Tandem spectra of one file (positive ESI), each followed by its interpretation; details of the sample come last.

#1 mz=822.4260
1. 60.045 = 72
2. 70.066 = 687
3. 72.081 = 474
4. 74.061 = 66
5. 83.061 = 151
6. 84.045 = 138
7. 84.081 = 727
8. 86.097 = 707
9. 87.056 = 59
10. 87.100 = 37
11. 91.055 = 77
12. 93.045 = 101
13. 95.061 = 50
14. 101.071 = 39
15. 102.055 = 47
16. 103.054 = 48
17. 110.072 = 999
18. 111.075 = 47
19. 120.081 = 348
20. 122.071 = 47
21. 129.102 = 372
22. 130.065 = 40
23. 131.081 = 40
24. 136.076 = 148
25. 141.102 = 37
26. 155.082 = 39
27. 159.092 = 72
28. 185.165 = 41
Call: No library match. No formula scored well. Fragments with one fitting formula: 120.081 C8H10N+, 110.072 C5H8N3+, 86.097 C5H12N+, 84.081 C5H10N+, 84.045 C4H6NO+, 83.061 C4H7N2+, 72.081 C4H10N+, 70.066 C4H8N+. Often a marker: 120.081 (phenylalanine immonium), 110.072 (histidine immonium), 86.097 (leucine or isoleucine immonium); isomers are possible. Retention time: 157 s.

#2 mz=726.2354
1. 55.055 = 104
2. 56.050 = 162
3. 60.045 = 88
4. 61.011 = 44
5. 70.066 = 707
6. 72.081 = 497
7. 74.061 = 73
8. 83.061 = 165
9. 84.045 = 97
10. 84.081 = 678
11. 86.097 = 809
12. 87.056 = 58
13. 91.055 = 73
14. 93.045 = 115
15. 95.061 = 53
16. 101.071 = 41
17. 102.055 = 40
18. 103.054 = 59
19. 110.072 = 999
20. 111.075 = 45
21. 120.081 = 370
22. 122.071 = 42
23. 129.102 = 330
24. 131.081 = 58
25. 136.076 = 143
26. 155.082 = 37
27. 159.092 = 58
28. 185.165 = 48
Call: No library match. No formula scored well. Fragments with one fitting formula: 120.081 C8H10N+, 110.072 C5H8N3+, 86.097 C5H12N+, 84.081 C5H10N+, 83.061 C4H7N2+, 72.081 C4H10N+, 70.066 C4H8N+, 56.050 C3H6N+. Often a marker: 120.081 (phenylalanine immonium), 110.072 (histidine immonium), 86.097 (leucine or isoleucine immonium); isomers are possible. Retention time: 154 s.

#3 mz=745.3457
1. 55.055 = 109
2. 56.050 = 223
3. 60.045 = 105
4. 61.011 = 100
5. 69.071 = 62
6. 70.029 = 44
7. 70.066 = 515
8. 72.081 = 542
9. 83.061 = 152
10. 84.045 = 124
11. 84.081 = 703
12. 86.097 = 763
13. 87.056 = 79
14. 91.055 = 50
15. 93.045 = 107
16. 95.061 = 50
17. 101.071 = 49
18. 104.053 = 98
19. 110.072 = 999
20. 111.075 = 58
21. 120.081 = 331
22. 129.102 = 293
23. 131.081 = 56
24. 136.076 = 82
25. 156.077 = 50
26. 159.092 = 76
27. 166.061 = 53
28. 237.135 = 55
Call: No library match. Formula candidates: C41H53N4O5S2+, score 0.11. Fragments with one fitting formula: 120.081 C8H10N+, 110.072 C5H8N3+, 86.097 C5H12N+, 84.081 C5H10N+, 83.061 C4H7N2+, 72.081 C4H10N+, 70.066 C4H8N+, 56.050 C3H6N+. Often a marker: 120.081 (phenylalanine immonium), 110.072 (histidine immonium), 86.097 (leucine or isoleucine immonium); isomers are possible. Retention time: 158 s.

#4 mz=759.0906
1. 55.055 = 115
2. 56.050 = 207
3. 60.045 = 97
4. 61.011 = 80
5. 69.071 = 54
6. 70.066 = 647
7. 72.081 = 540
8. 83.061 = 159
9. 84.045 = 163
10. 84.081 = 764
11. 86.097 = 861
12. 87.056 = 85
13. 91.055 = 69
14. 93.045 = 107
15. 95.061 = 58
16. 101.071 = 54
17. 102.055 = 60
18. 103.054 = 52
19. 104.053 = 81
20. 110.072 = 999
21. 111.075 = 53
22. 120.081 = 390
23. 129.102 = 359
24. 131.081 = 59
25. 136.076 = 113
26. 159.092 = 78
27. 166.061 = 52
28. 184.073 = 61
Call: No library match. No formula scored well. Fragments with one fitting formula: 120.081 C8H10N+, 110.072 C5H8N3+, 86.097 C5H12N+, 84.081 C5H10N+, 84.045 C4H6NO+, 72.081 C4H10N+, 70.066 C4H8N+, 56.050 C3H6N+. Often a marker: 120.081 (phenylalanine immonium), 110.072 (histidine immonium), 84.081 (lysine or pipecolate immonium); isomers are possible. Retention time: 157 s.

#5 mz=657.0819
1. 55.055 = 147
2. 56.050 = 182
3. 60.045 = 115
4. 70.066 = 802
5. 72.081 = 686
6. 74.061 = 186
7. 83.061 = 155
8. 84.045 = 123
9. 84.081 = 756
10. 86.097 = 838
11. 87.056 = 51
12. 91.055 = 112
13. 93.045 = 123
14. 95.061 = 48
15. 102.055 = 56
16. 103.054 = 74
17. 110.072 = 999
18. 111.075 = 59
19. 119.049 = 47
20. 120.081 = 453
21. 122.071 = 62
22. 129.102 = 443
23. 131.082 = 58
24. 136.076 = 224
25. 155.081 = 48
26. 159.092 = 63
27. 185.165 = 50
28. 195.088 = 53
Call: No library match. No formula scored well. Fragments with one fitting formula: 120.081 C8H10N+, 110.072 C5H8N3+, 86.097 C5H12N+, 84.081 C5H10N+, 74.061 C3H8NO+, 72.081 C4H10N+, 70.066 C4H8N+, 56.050 C3H6N+. Often a marker: 120.081 (phenylalanine immonium), 110.072 (histidine immonium), 86.097 (leucine or isoleucine immonium); isomers are possible. Retention time: 154 s.

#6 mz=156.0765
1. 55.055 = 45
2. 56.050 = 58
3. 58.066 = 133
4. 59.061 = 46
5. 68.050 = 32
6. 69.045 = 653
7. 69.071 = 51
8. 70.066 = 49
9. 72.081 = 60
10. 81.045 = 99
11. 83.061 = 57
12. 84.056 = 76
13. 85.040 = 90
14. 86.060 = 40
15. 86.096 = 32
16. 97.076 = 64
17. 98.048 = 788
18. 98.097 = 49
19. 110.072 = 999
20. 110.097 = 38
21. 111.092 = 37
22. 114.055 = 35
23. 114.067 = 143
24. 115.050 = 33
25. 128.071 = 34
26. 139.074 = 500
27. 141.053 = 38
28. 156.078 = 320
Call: Main product ions: 114.067 C4H8N3O+, 110.072 C5H8N3+, 85.040 C3H5N2O+, 81.045 C4H5N2+, 69.045 C3H5N2+, 58.066 C3H8N+. Likely histidine, NC(Cc1c[nH]cn1)C(=O)O (C6H9N3O2, [M+H]+). Retention time: 320 s.
Possible structures for C6H9N3O2 [M+H]+ (probability): histidine, NC(Cc1c[nH]cn1)C(=O)O, p=0.75; none of these, p=0.25

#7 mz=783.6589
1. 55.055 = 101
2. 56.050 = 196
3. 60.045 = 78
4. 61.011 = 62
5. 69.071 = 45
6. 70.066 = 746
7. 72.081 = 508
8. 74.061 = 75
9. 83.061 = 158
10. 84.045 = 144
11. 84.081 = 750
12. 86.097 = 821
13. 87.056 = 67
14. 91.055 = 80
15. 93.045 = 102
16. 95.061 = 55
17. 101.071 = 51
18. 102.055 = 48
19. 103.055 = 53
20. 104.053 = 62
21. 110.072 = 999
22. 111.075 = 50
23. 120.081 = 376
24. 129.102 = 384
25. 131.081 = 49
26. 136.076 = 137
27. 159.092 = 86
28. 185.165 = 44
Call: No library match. No formula scored well. Fragments with one fitting formula: 120.081 C8H10N+, 110.072 C5H8N3+, 86.097 C5H12N+, 84.081 C5H10N+, 83.061 C4H7N2+, 72.081 C4H10N+, 70.066 C4H8N+, 56.050 C3H6N+. Often a marker: 120.081 (phenylalanine immonium), 110.072 (histidine immonium), 86.097 (leucine or isoleucine immonium); isomers are possible. Retention time: 157 s.

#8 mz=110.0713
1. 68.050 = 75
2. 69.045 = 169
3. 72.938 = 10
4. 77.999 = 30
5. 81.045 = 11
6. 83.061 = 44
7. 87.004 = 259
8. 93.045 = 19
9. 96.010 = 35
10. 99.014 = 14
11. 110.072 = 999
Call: Best ion formula, uncertain: C5H8N3+. May be an in-source fragment. Retention time: 258 s.

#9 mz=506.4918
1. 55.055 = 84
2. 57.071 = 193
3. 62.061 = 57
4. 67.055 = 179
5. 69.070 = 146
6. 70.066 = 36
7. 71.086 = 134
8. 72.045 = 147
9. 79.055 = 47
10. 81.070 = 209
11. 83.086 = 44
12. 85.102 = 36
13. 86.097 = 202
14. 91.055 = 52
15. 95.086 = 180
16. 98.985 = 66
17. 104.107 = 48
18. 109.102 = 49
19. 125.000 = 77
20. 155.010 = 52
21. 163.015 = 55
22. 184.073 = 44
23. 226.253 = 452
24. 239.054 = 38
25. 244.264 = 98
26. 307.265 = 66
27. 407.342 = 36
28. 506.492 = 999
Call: Likely formula C33H63NO2 ([M+H]+, ion C33H64NO2+). Retention time: 212 s.

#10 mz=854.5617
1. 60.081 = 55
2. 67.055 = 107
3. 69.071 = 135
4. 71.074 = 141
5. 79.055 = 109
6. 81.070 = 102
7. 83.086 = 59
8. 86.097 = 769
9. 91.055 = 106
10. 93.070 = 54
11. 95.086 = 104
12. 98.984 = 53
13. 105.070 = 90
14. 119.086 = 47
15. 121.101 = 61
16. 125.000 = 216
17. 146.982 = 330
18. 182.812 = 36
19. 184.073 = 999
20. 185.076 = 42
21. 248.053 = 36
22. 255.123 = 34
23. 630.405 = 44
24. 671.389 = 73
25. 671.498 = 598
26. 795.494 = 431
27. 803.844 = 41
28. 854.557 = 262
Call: Best ion formula, uncertain: C48H82NNaO8P+. Class: Glycerophospholipids. A better scan would help confirm this. Retention time: 240 s.

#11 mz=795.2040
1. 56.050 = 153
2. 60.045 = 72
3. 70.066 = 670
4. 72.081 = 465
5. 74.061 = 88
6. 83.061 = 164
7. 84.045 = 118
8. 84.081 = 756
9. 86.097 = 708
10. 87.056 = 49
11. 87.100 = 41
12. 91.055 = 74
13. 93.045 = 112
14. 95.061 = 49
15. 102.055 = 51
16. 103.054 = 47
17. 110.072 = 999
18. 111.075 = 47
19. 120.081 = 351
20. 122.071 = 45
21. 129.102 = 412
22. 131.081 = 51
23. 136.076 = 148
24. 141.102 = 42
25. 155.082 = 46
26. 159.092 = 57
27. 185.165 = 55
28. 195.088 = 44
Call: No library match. No formula scored well. Fragments with one fitting formula: 120.081 C8H10N+, 110.072 C5H8N3+, 86.097 C5H12N+, 84.081 C5H10N+, 83.061 C4H7N2+, 72.081 C4H10N+, 70.066 C4H8N+, 56.050 C3H6N+. Often a marker: 120.081 (phenylalanine immonium), 110.072 (histidine immonium), 86.097 (leucine or isoleucine immonium); isomers are possible. Retention time: 154 s.

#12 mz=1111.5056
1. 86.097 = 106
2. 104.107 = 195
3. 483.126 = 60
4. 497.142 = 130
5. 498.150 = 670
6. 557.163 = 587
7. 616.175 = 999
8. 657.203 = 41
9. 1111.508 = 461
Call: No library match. No formula scored well. Fragments with one fitting formula: 104.107 C5H14NO+, 86.097 C5H12N+. Often a marker: 104.107 (choline); isomers are possible. Retention time: 182 s.

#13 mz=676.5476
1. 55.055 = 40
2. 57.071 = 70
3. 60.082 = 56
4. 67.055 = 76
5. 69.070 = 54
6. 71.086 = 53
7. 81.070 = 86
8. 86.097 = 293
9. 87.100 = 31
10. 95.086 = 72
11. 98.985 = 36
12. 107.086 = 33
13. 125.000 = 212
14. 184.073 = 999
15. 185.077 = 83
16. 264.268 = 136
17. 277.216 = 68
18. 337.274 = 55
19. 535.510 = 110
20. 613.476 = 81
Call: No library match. No formula scored well. Fragments with one fitting formula: 95.086 C7H11+, 86.097 C5H12N+, 81.070 C6H9+, 71.086 C5H11+, 69.070 C5H9+, 67.055 C5H7+, 60.082 C3H10N+, 57.071 C4H9+. Retention time: 228 s.

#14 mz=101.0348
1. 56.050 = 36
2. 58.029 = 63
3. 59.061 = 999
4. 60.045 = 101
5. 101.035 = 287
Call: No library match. No formula scored well. Fragments with one fitting formula: 58.029 C2H4NO+. Retention time: 321 s.

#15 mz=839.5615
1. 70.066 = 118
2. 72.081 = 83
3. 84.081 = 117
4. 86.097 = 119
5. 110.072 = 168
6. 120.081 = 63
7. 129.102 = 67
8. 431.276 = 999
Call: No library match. No formula scored well. Fragments with one fitting formula: 120.081 C8H10N+, 110.072 C5H8N3+, 86.097 C5H12N+, 84.081 C5H10N+, 72.081 C4H10N+, 70.066 C4H8N+. Often a marker: 110.072 (histidine immonium); isomers are possible. Retention time: 161 s.

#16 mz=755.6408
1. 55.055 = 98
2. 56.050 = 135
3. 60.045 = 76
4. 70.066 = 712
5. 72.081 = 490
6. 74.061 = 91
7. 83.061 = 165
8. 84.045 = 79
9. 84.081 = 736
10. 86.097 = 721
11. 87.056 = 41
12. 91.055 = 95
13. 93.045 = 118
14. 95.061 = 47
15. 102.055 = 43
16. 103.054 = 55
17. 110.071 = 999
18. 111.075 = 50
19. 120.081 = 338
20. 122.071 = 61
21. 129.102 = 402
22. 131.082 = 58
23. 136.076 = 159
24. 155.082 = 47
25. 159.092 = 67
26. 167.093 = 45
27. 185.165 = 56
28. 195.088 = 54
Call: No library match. No formula scored well. Fragments with one fitting formula: 120.081 C8H10N+, 110.071 C5H8N3+, 86.097 C5H12N+, 84.081 C5H10N+, 83.061 C4H7N2+, 72.081 C4H10N+, 70.066 C4H8N+, 56.050 C3H6N+. Often a marker: 120.081 (phenylalanine immonium), 110.071 (histidine immonium), 86.097 (leucine or isoleucine immonium); isomers are possible. Retention time: 153 s.

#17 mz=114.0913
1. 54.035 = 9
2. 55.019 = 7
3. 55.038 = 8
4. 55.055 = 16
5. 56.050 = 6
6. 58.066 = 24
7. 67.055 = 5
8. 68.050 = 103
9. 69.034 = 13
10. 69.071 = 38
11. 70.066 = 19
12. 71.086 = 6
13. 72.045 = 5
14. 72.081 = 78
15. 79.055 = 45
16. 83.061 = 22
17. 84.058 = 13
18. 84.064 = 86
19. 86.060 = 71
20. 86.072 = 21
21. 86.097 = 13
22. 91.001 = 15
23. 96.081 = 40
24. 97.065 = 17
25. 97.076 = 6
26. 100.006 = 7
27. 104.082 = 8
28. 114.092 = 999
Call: Tentatively Caprolactam, OC1=NCCCCC1 (C6H11NO, [M+H]+). Retention time: 222 s.
Possible structures (probability): Caprolactam, OC1=NCCCCC1 as [M+H]+, p=0.56; Aminocaproic acid, NCCCCCC(=O)O as [M+H-H2O]+, p=0.04; Leucine, CC(C)CC(N)C(=O)O as [M+H-H2O]+, p=0.03; none of these, p=0.37

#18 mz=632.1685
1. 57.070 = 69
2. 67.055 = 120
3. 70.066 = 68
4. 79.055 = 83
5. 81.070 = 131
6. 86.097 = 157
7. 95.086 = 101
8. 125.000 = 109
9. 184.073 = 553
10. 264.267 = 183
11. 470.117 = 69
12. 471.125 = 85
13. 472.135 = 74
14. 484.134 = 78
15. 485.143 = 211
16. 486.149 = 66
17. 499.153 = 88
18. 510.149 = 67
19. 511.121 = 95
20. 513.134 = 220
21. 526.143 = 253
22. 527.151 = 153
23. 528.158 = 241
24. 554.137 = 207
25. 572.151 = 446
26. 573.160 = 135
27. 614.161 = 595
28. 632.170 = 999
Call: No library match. Formula candidates: C24H36NNaO15P+, score 0.21; C21H35N3O17P+, score 0.09. Neutral losses: H2O to 614.161, C2H4O2 to 572.151, C6H10O5 to 470.117. Fragments with one fitting formula: 95.086 C7H11+, 86.097 C5H12N+, 81.070 C6H9+, 79.055 C6H7+, 70.066 C4H8N+, 67.055 C5H7+, 57.070 C4H9+. Retention time: 200 s.

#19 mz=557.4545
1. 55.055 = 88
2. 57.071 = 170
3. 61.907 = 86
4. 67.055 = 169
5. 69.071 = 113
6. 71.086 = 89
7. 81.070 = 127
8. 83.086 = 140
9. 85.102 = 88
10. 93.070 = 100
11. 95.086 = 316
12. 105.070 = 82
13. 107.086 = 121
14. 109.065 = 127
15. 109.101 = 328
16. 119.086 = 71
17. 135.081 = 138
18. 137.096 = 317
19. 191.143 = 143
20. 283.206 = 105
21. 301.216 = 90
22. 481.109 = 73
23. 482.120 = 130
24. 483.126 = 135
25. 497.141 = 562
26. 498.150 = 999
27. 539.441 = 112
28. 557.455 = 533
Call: Composition C36H61O4+; not identified further. A better scan would help confirm this. Retention time: 229 s.

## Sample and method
Mass spectrometer: Q Exactive Plus
Run type: pooled QC
Method: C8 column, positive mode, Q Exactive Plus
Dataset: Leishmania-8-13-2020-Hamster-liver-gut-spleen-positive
